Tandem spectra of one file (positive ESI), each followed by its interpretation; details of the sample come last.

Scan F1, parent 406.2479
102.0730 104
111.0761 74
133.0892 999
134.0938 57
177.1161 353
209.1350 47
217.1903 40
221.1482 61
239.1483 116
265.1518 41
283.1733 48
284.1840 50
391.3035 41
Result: Ion formula probably C25H32N3O2+. RT 380 s.
Assigned peaks: 209.1350: C16H17+; 177.1161: C11H15NO+•; 133.0892: C9H11N+•

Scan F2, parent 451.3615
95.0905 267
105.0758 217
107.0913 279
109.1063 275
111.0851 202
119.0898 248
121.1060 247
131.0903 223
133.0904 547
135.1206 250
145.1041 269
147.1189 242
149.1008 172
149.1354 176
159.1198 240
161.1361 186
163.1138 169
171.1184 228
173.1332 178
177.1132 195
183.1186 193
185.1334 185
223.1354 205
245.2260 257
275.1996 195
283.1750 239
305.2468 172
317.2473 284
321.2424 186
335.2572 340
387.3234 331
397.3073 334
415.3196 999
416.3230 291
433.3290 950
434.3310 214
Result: Composition C24H51O7+; not identified further. A better scan would help confirm this. Much of the strong signal is not assigned to this ion. RT 389 s.

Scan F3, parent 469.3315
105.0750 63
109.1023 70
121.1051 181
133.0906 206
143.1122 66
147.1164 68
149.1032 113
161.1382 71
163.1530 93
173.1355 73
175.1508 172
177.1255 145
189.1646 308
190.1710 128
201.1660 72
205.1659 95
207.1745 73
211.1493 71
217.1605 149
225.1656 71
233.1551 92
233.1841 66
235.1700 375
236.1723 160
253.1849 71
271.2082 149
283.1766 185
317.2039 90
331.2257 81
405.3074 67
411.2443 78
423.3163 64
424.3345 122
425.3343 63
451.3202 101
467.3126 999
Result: Ion formula probably C30H45O4+. RT 398 s.

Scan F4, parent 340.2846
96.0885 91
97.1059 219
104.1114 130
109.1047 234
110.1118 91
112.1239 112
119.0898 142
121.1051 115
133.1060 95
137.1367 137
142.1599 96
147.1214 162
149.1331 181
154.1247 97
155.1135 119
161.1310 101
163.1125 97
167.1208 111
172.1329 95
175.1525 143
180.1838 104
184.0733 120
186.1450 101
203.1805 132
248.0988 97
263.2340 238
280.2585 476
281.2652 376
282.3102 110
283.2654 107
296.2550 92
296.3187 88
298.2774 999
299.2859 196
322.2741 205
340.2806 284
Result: Composition C20H38NO3+; not identified further. Much of the strong signal is not assigned to this ion. RT 410 s.

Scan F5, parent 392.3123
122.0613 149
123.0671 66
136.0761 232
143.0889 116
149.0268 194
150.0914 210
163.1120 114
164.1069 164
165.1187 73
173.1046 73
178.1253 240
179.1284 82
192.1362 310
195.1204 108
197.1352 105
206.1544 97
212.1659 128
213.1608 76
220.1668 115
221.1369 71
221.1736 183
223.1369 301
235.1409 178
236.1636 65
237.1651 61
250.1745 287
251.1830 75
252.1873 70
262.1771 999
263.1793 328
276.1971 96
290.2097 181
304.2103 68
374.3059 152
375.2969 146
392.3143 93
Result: Losses from the precursor: H2O to 374.3059. By mass alone: 122.0613 C7H8NO+. RT 418 s.

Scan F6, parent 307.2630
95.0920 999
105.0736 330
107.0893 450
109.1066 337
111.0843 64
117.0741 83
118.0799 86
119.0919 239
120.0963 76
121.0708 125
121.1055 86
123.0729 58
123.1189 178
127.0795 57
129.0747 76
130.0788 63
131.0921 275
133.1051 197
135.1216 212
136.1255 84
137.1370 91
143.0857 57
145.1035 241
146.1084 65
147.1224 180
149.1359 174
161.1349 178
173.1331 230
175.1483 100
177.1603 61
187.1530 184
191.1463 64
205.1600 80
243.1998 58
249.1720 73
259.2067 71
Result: Ion formula probably C20H35O2+. Much of the strong signal is not assigned to this ion. RT 432 s.

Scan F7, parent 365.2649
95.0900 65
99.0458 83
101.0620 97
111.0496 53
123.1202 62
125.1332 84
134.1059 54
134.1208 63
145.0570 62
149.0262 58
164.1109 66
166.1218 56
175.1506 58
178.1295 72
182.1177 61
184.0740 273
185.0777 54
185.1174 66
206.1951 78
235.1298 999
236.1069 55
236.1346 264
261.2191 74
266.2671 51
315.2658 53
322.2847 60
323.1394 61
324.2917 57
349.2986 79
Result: By mass alone: 125.1332 C9H17+, 99.0458 C5H7O2+. RT 452 s.

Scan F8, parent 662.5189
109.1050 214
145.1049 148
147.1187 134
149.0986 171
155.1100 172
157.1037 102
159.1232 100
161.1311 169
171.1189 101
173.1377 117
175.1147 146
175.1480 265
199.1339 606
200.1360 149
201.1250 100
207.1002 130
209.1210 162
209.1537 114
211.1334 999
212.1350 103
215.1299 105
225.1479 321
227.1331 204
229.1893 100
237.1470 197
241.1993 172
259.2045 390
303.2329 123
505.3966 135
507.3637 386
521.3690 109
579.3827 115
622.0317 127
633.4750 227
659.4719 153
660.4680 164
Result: Ion formula probably C36H72NO9+. Another ion of the same compound would help confirm this. RT 491 s.

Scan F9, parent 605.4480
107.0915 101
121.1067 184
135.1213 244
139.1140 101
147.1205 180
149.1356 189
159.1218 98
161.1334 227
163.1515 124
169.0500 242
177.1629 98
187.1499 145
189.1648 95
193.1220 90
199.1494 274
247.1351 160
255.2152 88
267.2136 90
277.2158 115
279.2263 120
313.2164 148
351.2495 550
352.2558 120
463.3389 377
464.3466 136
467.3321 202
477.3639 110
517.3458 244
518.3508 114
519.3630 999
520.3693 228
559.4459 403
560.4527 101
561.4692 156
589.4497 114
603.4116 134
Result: Losses from the precursor: CH2O2 to 559.4459. By mass alone: 161.1334 C12H17+. RT 503 s.

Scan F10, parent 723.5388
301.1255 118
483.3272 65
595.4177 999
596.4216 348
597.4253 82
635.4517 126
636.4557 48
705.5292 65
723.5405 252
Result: Formula candidates: C39H77N2NaO6P+ (score 0.27, explains 97%). RT 527 s.

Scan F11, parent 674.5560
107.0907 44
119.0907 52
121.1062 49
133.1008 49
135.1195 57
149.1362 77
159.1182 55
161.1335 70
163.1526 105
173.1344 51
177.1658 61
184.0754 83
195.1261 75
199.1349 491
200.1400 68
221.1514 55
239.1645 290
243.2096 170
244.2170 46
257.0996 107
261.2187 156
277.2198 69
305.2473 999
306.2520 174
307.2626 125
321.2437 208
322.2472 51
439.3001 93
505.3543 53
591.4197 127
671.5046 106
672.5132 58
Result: By mass alone: 173.1344 C13H17+, 161.1335 C12H17+, 159.1182 C12H15+. RT 528 s.

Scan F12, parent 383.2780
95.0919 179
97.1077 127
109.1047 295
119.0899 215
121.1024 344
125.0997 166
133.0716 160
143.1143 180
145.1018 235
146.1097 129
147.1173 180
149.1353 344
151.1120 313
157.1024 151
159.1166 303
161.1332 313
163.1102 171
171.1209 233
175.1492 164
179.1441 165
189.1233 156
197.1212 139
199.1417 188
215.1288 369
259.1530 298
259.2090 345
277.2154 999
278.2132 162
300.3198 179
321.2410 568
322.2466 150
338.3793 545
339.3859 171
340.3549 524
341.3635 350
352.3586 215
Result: Ion formula probably C22H39O5+. RT 536 s.

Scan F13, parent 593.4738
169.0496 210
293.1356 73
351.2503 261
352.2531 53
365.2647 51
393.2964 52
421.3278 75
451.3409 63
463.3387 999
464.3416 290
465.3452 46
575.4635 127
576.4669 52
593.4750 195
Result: Formula candidates: C31H65N2O8+ (score 0.20, explains 83%). RT 550 s.

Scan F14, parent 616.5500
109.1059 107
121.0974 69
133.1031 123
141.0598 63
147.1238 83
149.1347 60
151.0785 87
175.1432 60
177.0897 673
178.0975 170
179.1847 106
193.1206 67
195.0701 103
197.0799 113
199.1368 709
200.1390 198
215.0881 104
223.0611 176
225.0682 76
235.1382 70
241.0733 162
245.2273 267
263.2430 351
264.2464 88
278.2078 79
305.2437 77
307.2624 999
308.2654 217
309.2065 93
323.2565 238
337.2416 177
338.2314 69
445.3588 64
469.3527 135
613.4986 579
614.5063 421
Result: By mass alone: 147.1238 C5H15N4O+, 133.1031 C10H13+, 121.0974 C4H13N2O2+. RT 550 s.

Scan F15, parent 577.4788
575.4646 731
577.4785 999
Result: Formula candidates: C31H65N2O7+ (score 0.11, explains 60%). RT 557 s.

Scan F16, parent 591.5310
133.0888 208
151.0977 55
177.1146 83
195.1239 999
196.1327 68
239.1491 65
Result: Formula candidates: C33H71N2O6+ (score 0.08, explains 69%). RT 581 s.

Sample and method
Species: Trachymyrmex septentrionalis
MS platform: impact
Sample: extract: dichloromethane-methanol 2:1; treatment: Trichoderma sp. JKS1884
Dataset: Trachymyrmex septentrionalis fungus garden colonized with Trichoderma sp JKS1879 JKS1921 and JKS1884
Keywords: Fungus garden, Trichoderma
